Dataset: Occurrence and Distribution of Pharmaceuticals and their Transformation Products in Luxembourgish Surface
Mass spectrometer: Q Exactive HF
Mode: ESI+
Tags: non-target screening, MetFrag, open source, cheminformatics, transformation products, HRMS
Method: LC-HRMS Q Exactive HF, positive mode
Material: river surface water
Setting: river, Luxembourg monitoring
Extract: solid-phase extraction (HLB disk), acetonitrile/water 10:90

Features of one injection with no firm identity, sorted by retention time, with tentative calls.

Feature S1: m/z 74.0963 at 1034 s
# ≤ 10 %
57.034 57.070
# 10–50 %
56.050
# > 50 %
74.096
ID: Tentative composition C4H12N+.

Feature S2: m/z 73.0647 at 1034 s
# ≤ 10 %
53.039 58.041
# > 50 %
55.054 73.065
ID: Ion C4H9O+, likely [M+H]+ of C4H8O; structure open. Class: Organooxygen compounds.
Peaks: 55.054 C4H7+ (loss of H2O); 73.065 precursor
Chance of each structure for C4H8O [M+H]+: 47% Butanone, CCC(C)=O; 11% 2-methylpropanal, CC(C)C=O; 42% none of these

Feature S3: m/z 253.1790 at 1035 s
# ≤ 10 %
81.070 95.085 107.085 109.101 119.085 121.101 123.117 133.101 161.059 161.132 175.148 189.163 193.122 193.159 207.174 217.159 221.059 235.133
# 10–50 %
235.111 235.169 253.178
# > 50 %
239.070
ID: Tentative composition C15H25O3+.

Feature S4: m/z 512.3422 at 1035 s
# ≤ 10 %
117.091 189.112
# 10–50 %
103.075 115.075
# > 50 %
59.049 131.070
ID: Tentative composition C24H50NO10+.
Peaks: 59.049 C3H7O+; 103.075 C5H11O2+; 115.075 C6H11O2+; 117.091 C6H13O2+; 131.070 C6H11O3+

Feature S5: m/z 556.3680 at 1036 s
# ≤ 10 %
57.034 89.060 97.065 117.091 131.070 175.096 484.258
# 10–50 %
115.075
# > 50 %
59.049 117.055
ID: Ion C26H54NO11+, likely [M+NH4]+ of C26H50O11; structure open.
Peaks: 59.049 C3H7O+; 115.075 C6H11O2+; 117.055 C5H9O3+; 131.070 C6H11O3+

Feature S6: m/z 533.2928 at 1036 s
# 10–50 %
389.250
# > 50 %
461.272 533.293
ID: Tentative composition C24H46NaO11+.
Peaks: 389.250 C18H38NaO7+ (loss of C6H8O4); 461.272 C21H42NaO9+ (loss of C3H4O2); 533.293 precursor
Chance of each structure for C24H46O11 [M+Na]+: 30% CCCCCCCCCCCCOC1OC(CO)C(OC2OC(CO)C(O)C(O)C2O)C(O)C1O; 70% none of these

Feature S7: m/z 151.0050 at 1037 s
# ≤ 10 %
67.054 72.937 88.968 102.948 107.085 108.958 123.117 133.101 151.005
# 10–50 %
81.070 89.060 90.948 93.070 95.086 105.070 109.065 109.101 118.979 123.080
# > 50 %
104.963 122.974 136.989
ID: Reads as inorganic or metal-containing ion.

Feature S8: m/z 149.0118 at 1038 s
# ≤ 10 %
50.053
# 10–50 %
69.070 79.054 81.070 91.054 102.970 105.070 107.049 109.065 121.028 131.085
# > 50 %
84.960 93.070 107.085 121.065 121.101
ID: Losses from the precursor: C2H6O to 102.970.

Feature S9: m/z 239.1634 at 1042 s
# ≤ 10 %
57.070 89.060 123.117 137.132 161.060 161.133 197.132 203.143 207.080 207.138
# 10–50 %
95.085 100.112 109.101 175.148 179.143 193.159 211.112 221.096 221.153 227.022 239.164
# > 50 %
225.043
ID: Ion C14H23O3+, likely [M+H]+ of C14H22O3; structure open.

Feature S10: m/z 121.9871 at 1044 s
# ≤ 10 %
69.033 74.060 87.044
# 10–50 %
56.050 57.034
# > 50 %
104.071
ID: Reads as inorganic or metal-containing ion. This scan alone may not settle the call.

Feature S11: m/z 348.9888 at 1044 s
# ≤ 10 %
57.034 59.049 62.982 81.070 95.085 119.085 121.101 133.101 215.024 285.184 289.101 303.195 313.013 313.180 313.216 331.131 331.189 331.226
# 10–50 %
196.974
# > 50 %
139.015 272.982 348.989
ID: Likely Tris(1-chloro-2-propyl)phosphate, CC(CCl)OP(=O)(OC(C)CCl)OC(C)CCl or a close isomer (C9H18Cl3O4P, [M+Na]+). Class: Organic phosphoric acids and derivatives.
Peaks: 59.049 C3H7O+; 81.070 C6H9+; 95.085 C7H11+; 348.989 precursor
Chance of each structure for C9H18Cl3O4P [M+Na]+: 36% Tris(1-chloro-2-propyl)phosphate, CC(CCl)OP(=O)(OC(C)CCl)OC(C)CCl; 7% Tris(3-chloropropyl) phosphate, O=P(OCCCCl)(OCCCCl)OCCCCl; 5% Tris(2-chloropropyl) phosphate, CC(Cl)COP(=O)(OCC(C)Cl)OCC(C)Cl; 52% none of these

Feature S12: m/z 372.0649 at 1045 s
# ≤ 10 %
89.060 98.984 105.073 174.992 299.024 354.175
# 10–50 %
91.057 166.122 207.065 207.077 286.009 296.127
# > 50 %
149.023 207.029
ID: Fragments with one fitting formula: 89.060 C4H9O2+. Ranked ion formulas (unconfirmed): C15H19NO6PS+ 0.32.

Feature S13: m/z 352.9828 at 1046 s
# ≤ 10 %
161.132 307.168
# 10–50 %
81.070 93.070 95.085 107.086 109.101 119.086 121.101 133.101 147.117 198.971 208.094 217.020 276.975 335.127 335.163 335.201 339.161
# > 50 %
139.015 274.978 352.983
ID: Reads as inorganic or metal-containing ion. This scan alone may not settle the call.

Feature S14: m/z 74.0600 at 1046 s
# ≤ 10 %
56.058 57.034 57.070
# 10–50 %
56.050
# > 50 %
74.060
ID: Ion C3H8NO+, likely [M+H]+ of C3H7NO; structure open.
Peaks: 56.050 C3H6N+ (loss of H2O); 57.034 C3H5O+ (loss of NH3); 74.060 precursor
Chance of each structure for C3H7NO [M+H]+: 32% Aminoacetone, CC(=O)CN; 68% none of these

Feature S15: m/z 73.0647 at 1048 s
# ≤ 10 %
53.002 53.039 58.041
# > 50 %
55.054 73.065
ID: Ion C4H9O+, likely [M+H]+ of C4H8O; structure open. Class: Organooxygen compounds.
Peaks: 55.054 C4H7+ (loss of H2O); 73.065 precursor
Chance of each structure for C4H8O [M+H]+: 47% Butanone, CCC(C)=O; 11% 2-methylpropanal, CC(C)C=O; 42% none of these

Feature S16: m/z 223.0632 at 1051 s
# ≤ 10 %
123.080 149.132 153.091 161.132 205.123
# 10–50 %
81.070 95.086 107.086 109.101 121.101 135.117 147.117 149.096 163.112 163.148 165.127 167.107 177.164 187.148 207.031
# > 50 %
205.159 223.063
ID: Fragments with one fitting formula: 107.086 C8H11+, 95.086 C7H11+, 81.070 C6H9+.

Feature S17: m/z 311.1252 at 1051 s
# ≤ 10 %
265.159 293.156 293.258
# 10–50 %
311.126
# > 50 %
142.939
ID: Tentative composition C17H20NaO4+. Another ion of the same compound would help confirm this.

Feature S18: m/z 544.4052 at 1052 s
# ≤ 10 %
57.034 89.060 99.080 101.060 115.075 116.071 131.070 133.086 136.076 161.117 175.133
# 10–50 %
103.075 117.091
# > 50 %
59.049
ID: Ion C26H58NO10+, likely [M+NH4]+ of C26H54O10; structure open. Class: Organooxygen compounds.
Peaks: 57.034 C3H5O+; 59.049 C3H7O+; 89.060 C4H9O2+; 103.075 C5H11O2+; 115.075 C6H11O2+; 117.091 C6H13O2+; 131.070 C6H11O3+; 161.117 C8H17O3+; 175.133 C9H19O3+
Chance of each structure for C26H54O10 [M+NH4]+: 13% CC(O)COC(C)COC(C)COC(C)COC(C)COC(C)COC(C)COC(C)COCCO (in silico); 7% CC(CO)OCC(C)OCC(C)OCC(C)OCC(C)OCC(C)OCC(C)OCC(C)OCCO (in silico); 80% none of these

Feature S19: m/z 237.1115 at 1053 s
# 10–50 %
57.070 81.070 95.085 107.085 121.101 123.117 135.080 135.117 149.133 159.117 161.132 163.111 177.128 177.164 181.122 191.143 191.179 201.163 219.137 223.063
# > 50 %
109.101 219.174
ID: Composition C13H17O4+; not identified further. This scan alone may not settle the call.
Peaks: 57.070 C4H9+ (loss of C9H8O4); 81.070 C6H9+ (loss of C7H8O4); 95.085 C7H11+ (loss of C6H6O4); 107.085 C8H11+ (loss of C5H6O4); 109.101 C8H13+ (loss of C5H4O4); 121.101 C9H13+ (loss of C4H4O4); 123.117 C9H15+ (loss of C4H2O4); 135.080 C9H11O+ (loss of C4H6O3); 135.117 C10H15+ (loss of C3H2O4); 149.133 C11H17+ (loss of C2O4); 159.117 C12H15+ (loss of CH2O4); 163.111 C11H15O+ (loss of C2H2O3); 181.122 C11H17O2+ (loss of C2O2)

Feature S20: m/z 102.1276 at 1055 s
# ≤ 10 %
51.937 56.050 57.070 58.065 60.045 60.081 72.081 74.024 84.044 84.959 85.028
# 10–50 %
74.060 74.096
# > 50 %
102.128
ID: Composition C6H16N+; not identified further. Class: Organonitrogen compounds.
Peaks: 57.070 C4H9+ (loss of C2H7N); 58.065 C3H8N+ (loss of C3H8); 60.081 C3H10N+ (loss of C3H6); 72.081 C4H10N+ (loss of C2H6); 74.096 C4H12N+ (loss of C2H4); 102.128 precursor

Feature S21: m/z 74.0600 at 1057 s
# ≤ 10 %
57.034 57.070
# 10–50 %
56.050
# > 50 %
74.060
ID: Ion C3H8NO+, likely [M+H]+ of C3H7NO; structure open.
Peaks: 56.050 C3H6N+ (loss of H2O); 57.034 C3H5O+ (loss of NH3); 74.060 precursor
Chance of each structure for C3H7NO [M+H]+: 32% Aminoacetone, CC(=O)CN; 68% none of these

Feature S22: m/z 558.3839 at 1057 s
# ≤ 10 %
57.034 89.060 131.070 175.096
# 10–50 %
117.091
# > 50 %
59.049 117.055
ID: Ion C26H56NO11+, likely [M+NH4]+ of C26H52O11; structure open.
Peaks: 59.049 C3H7O+; 117.055 C5H9O3+; 117.091 C6H13O2+; 131.070 C6H11O3+
Chance of each structure for C26H52O11 [M+NH4]+: 11% CC(O)COC(C)COC(C)COC(C)COC(C)COC(C)COC(C)COC(C)COCC(=O)O (in silico); 3% CC(CO)OCC(C)OCC(C)OCC(C)OCC(C)OCC(C)OCC(C)OCC(C)OCC(=O)O (in silico); 86% none of these
